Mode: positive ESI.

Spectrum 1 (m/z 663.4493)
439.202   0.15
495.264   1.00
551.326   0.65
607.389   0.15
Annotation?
Mass differences fit C4H8 to 607.389. Assigned ions: 607.389 C38H56O4P+, 551.326 C34H48O4P+, 495.264 C30H40O4P+. [M+H]+ of C42H63O4P, probably Tris(2,4-di-tert-butylphenyl)phosphate, CC(C)(C)c1ccc(OP(=O)(Oc2ccc(C(C)(C)C)cc2C(C)(C)C)Oc2ccc(C(C)(C)C)cc2C(C)(C)C)c(C(C)(C)C)c1. Estimated probability 0.80. RT = 4455 s.
Structure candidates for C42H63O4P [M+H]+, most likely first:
  Tris(2,4-di-tert-butylphenyl)phosphate, CC(C)(C)c1ccc(OP(=O)(Oc2ccc(C(C)(C)C)cc2C(C)(C)C)Oc2ccc(C(C)(C)C)cc2C(C)(C)C)c(C(C)(C)C)c1 80%
  tris(3,5-ditert-butylphenyl) phosphate, CC(C)(C)c1cc(OP(=O)(Oc2cc(C(C)(C)C)cc(C(C)(C)C)c2)Oc2cc(C(C)(C)C)cc(C(C)(C)C)c2)cc(C(C)(C)C)c1 4%
  not listed 16%

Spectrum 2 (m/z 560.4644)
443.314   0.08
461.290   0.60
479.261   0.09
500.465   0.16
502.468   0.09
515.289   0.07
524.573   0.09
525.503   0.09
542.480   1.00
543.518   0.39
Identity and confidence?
Best ion formula, uncertain: C35H62NO4+. A better scan would help confirm this. Some main peaks are unassigned, so the spectrum may be mixed. RT = 4457 s

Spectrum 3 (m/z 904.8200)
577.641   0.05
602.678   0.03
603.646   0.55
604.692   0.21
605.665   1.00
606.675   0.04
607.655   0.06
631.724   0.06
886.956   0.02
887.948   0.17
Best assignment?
Ion formula C57H108NO6+; adduct and structure open. What was isolated is the M+2 isotope of that ion. RT = 4471 s

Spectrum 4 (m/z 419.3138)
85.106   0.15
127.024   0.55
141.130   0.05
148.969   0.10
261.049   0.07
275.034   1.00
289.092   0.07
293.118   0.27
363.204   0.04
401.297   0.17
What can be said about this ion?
Ion formula C26H43O4+; adduct and structure open. A better scan would help confirm this. Some main peaks are unassigned, so the spectrum may be mixed. RT = 4482 s

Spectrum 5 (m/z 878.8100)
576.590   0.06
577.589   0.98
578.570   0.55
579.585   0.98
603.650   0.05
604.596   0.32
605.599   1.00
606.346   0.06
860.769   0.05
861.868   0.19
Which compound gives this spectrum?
Best ion formula, uncertain: C55H108NO6+. A better scan would help confirm this. RT = 4491 s

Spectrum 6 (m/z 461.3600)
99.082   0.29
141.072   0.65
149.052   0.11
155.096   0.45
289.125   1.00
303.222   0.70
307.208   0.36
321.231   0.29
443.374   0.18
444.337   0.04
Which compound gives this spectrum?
Ion formula C29H49O4+; adduct and structure open. A better scan would help confirm this. Some main peaks are unassigned, so the spectrum may be mixed. RT = 4494 s

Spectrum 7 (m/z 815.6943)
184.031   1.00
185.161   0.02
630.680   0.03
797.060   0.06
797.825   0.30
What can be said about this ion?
Probably SM 42:1;O2, C47H95N2O6P, as [M+H]+. Estimated probability 0.72. RT = 4498 s

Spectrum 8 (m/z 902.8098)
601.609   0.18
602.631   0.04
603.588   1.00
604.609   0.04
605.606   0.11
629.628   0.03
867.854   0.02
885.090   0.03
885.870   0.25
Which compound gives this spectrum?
Ion formula C57H108NO6+; adduct and structure open. A better scan would help confirm this. RT = 4500 s

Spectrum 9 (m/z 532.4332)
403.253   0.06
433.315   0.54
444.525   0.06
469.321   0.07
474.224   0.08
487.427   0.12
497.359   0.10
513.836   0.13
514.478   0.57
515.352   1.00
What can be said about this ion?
Best ion formula, uncertain: C33H58NO4+. A better scan would help confirm this. Some main peaks are unassigned, so the spectrum may be mixed. RT = 4502 s

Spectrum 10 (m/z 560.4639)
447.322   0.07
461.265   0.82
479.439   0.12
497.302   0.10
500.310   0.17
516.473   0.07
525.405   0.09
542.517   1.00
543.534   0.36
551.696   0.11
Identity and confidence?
Best ion formula, uncertain: C35H62NO4+. A better scan would help confirm this. Some main peaks are unassigned, so the spectrum may be mixed. RT = 4525 s

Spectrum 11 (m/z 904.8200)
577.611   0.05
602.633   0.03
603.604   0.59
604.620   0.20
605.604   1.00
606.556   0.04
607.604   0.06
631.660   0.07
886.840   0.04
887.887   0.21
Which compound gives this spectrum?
Best ion formula, uncertain: C57H108NO6+. What was isolated is the M+2 isotope of that ion. RT = 4539 s

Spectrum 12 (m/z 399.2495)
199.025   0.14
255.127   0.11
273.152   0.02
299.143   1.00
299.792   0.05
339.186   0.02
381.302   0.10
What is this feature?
Ion formula C18H40O7P+; adduct and structure open. A better scan would help confirm this. Some main peaks are unassigned, so the spectrum may be mixed. RT = 4542 s

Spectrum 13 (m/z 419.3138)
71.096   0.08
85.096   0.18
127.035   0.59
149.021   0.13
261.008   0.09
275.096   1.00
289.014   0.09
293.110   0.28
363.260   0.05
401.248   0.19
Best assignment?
Ion formula C26H43O4+; adduct and structure open. A better scan would help confirm this. Some main peaks are unassigned, so the spectrum may be mixed. RT = 4547 s

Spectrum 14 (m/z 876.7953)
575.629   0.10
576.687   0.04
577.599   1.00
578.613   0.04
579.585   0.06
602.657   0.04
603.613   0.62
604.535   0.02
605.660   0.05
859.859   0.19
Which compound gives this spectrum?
Ion formula C55H106NO6+; adduct and structure open. A better scan would help confirm this. RT = 4550 s

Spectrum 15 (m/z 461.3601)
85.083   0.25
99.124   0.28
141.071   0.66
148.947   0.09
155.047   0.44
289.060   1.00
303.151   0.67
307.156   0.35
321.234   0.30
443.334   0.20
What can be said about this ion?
Ion formula C29H49O4+; adduct and structure open. A better scan would help confirm this. Some main peaks are unassigned, so the spectrum may be mixed. RT = 4562 s

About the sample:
Sample origin: Mus musculus
Instrument: LTQ Orbitrap Velos
Sample metadata: material: lung; method: lipidomics LC-MS/MS positive mode, LTQ Orbitrap Velos; time: 1 days
Title: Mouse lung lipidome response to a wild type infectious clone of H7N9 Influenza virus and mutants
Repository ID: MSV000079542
